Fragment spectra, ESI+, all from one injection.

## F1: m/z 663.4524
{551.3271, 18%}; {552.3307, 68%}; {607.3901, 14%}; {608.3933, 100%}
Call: Ion C42H64O4P+, likely [M+H]+ of C42H63O4P; structure open. tR 22.3 min.

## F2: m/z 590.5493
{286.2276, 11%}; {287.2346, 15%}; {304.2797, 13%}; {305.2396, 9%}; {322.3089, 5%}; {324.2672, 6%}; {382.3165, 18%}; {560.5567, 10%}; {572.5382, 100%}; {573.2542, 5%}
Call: Tentatively the lipid Cer 38:3;O2 (C38H71NO3, [M+H]+). A better scan would help confirm this. tR 22.3 min.
Peak assignments: 572.5382 = C38H70NO2+ (loss of H2O) | 324.2672 = C23H34N+ | 322.3089 = C21H40NO+ | 287.2346 = C20H31O+ | 286.2276 = C20H30O+•

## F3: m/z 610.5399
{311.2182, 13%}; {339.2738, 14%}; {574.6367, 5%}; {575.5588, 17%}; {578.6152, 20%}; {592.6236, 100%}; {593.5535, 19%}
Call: Reads as inorganic or metal-containing ion. tR 22.6 min.

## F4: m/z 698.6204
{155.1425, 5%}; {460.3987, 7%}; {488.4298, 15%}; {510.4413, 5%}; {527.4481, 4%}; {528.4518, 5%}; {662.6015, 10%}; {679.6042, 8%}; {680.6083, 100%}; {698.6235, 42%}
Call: Reads as inorganic or metal-containing ion. A better scan would help confirm this. tR 22.7 min.

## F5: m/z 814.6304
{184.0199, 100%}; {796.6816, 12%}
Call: Tentative composition C46H89NO8P+. A better scan would help confirm this. tR 22.4 min.

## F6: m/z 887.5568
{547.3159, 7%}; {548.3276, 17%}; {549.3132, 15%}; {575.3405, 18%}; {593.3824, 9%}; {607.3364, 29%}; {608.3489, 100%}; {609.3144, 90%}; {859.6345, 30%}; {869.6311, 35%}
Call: Tentative composition C55H73N4O6+. The selected precursor is its M+2 isotope peak. tR 22.2 min.

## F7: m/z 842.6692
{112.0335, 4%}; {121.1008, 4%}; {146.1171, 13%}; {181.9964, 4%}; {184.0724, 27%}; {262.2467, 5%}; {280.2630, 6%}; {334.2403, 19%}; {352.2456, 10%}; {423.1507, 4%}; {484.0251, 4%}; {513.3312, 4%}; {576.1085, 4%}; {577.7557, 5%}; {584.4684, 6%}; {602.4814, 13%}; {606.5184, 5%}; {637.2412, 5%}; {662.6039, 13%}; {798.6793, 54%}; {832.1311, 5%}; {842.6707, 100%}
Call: Neutral losses: CO2 to 798.6793, C6H12O6 to 662.6039. Low-mass fragments fit 146.1171 C7H16NO2+, 121.1008 C9H13+. tR 22.5 min.

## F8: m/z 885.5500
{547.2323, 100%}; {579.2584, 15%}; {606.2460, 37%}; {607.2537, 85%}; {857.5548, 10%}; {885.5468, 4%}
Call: [M+H]+ of C55H72N4O6; a weak lead is Pheophytin-b, C=Cc1c(C)c2cc3nc(c4c5[nH]c(cc6nc(cc1[nH]2)C(C=O)=C6CC)c(C)c5C(=O)C4C(=O)OC)C(CCC(=O)OCC=C(C)CCCC(C)CCCC(C)CCCC(C)C)C3C or something close to it. Class: Tetrapyrroles and derivatives. tR 22.3 min.
Peak assignments: 885.5468 = precursor | 857.5548 = C54H73N4O5+ (loss of CO) | 607.2537 = C35H35N4O6+ | 606.2460 = C35H34N4O6+• | 579.2584 = C34H35N4O5+ | 547.2323 = C33H31N4O4+
Candidates for C55H72N4O6 [M+H]+, with the chance of each: Pheophytin-b, C=Cc1c(C)c2cc3nc(c4c5[nH]c(cc6nc(cc1[nH]2)C(C=O)=C6CC)c(C)c5C(=O)C4C(=O)OC)C(CCC(=O)OCC=C(C)CCCC(C)CCCC(C)CCCC(C)C)C3C 67% | not listed 33%

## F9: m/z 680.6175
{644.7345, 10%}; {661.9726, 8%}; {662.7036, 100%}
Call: The ion is C42H82NO5+. A better scan would help confirm this. Much of the strong signal is not assigned to this ion. tR 22.6 min.

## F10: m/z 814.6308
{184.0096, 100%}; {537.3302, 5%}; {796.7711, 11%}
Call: Tentative composition C46H89NO8P+. A better scan would help confirm this. tR 22.7 min.

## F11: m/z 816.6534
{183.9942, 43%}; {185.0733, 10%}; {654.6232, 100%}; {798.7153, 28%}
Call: Tentative composition C46H90NO10+. A better scan would help confirm this. tR 22.5 min.

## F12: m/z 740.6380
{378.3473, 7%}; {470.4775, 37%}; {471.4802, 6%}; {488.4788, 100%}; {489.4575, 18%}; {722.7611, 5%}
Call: Ion C44H86NO7+, likely [M+H]+ of C44H85NO7; structure open. Class: Glycerolipids. A better scan would help confirm this. tR 22.4 min.
Peak assignments: 488.4788 = C33H62NO+

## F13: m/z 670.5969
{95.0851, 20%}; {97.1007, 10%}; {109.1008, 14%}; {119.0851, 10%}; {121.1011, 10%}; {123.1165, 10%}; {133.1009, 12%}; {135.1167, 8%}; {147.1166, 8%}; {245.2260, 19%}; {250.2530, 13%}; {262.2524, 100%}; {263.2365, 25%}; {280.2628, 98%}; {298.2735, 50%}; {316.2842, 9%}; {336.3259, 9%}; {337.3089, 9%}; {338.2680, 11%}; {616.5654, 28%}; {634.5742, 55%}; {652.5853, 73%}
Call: Tentatively the lipid Cer 40:1;O5 (C40H79NO6, [M+H]+). tR 22.6 min.
Peak assignments: 652.5853 = C40H78NO5+ (loss of H2O) | 634.5742 = C40H76NO4+ (loss of 2 H2O) | 616.5654 = C40H74NO3+ (loss of 3 H2O) | 338.2680 = C20H36NO3+ | 337.3089 = C22H41O2+ | 336.3259 = C22H42NO+ | 316.2842 = C18H38NO3+ | 298.2735 = C18H36NO2+ | 280.2628 = C18H34NO+ | 263.2365 = C18H31O+ | 262.2524 = C18H32N+ | 250.2530 = C17H32N+ | 245.2260 = C18H29+ | 147.1166 = C11H15+ | 135.1167 = C10H15+ | 133.1009 = C10H13+ | 123.1165 = C9H15+ | 121.1011 = C9H13+ | 119.0851 = C9H11+ | 109.1008 = C8H13+ | 97.1007 = C7H13+ | 95.0851 = C7H11+

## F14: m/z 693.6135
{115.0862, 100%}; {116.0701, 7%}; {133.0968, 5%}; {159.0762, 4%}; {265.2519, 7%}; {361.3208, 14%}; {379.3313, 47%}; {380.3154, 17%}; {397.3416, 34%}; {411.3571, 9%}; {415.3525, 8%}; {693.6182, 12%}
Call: Ion C42H81N2O5+, likely [M+H]+ of C42H80N2O5; structure open. Class: Carboxylic acids and derivatives. tR 22.6 min.
Peak assignments: 693.6182 = precursor | 415.3525 = C23H47N2O4+ | 411.3571 = C24H47N2O3+ | 397.3416 = C23H45N2O3+ | 380.3154 = C23H42NO3+ | 379.3313 = C23H43N2O2+ | 361.3208 = C23H41N2O+ | 265.2519 = C18H33O+ | 159.0762 = C6H11N2O3+ | 133.0968 = C5H13N2O2+ | 116.0701 = C5H10NO2+ | 115.0862 = C5H11N2O+
Candidates for C42H80N2O5 [M+H]+, with the chance of each: CCCCCCCCCCCCCCCC(CC(=O)NC(CCCN)C(=O)O)OC(=O)CCCCCCCCCC1CC1CCCCCC 24% | CCCCCCCCCC=CCCCCCCCC(=O)OC(CCCCCCCCC)CCCCCCCC(=O)NC(CCCN)C(=O)O 3% | CCCCCCCCC=CCCCCCCCCC(=O)OC(CCCCCCCCCCCCCCC)CC(=O)NC(CCCN)C(=O)O (in silico) 3% | not listed 70%

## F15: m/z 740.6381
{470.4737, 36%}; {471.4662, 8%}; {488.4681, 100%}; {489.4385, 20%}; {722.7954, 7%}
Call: Ion C44H86NO7+, likely [M+H]+ of C44H85NO7; structure open. A better scan would help confirm this. tR 22.5 min.
Peak assignments: 488.4681 = C29H62NO4+

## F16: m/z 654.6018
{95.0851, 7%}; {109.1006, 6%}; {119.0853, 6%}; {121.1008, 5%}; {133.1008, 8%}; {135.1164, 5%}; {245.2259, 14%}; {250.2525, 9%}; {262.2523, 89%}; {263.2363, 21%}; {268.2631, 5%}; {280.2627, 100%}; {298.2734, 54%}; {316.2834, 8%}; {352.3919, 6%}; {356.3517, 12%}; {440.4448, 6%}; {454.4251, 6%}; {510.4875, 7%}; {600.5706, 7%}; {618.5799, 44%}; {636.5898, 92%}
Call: Ion C40H80NO5+, likely [M+H]+ of C40H79NO5; structure open. Class: Sphingolipids. tR 22.6 min.
Peak assignments: 636.5898 = C40H78NO4+ (loss of H2O) | 618.5799 = C40H76NO3+ (loss of 2 H2O) | 600.5706 = C40H74NO2+ (loss of 3 H2O) | 510.4875 = C32H64NO3+ | 454.4251 = C28H56NO3+ | 440.4448 = C28H58NO2+ | 356.3517 = C22H46NO2+ | 352.3919 = C24H50N+ | 316.2834 = C18H38NO3+ | 298.2734 = C18H36NO2+ | 280.2627 = C18H34NO+ | 268.2631 = C17H34NO+ | 263.2363 = C18H31O+ | 262.2523 = C18H32N+ | 250.2525 = C17H32N+ | 245.2259 = C18H29+ | 135.1164 = C10H15+ | 133.1008 = C10H13+ | 121.1008 = C9H13+ | 119.0853 = C9H11+ | 109.1006 = C8H13+ | 95.0851 = C7H11+

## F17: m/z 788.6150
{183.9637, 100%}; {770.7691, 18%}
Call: Ion C44H87NO8P+, likely [M+H]+ of C44H86NO8P; structure open. Class: Glycerophospholipids. tR 22.2 min.
Peak assignments: 183.9637 = C2H3NO7P+

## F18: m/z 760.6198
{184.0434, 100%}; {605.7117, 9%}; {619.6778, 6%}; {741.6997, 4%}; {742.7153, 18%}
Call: Tentatively the lipid PA O-40:2 (C43H83O7P, [M+NH4]+). tR 22.5 min.

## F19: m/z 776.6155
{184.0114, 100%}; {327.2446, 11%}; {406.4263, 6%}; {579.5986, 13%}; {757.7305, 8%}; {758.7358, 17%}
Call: Tentative composition C43H87NO8P+. A better scan would help confirm this. tR 22.7 min.

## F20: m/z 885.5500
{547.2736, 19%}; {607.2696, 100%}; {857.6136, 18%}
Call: Tentative composition C55H73N4O6+. A better scan would help confirm this. tR 22.3 min.

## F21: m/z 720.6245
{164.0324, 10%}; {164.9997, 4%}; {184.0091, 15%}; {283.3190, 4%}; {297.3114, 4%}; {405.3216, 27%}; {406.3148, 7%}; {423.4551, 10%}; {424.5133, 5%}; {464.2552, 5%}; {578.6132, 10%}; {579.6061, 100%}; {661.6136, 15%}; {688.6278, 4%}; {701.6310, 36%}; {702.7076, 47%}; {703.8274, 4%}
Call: Tentative composition C41H87NO6P+. A better scan would help confirm this. tR 22.6 min.

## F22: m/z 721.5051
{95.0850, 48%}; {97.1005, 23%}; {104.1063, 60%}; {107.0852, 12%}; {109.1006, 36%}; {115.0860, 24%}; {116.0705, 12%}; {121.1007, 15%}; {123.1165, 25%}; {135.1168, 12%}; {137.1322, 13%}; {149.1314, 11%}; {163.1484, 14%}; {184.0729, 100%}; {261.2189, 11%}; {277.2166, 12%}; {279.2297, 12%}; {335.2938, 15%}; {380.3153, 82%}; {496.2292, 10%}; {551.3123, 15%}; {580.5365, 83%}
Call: Low-mass fragments fit 163.1484 C12H19+, 149.1314 C11H17+, 137.1322 C10H17+, 135.1168 C10H15+, 123.1165 C9H15+, 121.1007 C9H13+, 116.0705 C5H10NO2+, 115.0860 C5H11N2O+, 109.1006 C8H13+, 107.0852 C8H11+, 104.1063 C5H14NO+, 97.1005 C7H13+, 95.0850 C7H11+. Possible markers: 104.1063 (choline). tR 22.3 min.

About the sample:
Source given for the study: soil microbial community
Mass spectrometer: LTQ Orbitrap Velos Pro
Method: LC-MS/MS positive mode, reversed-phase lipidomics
Time: 90 min after wet-up
Material: arid grassland soil
Treatment: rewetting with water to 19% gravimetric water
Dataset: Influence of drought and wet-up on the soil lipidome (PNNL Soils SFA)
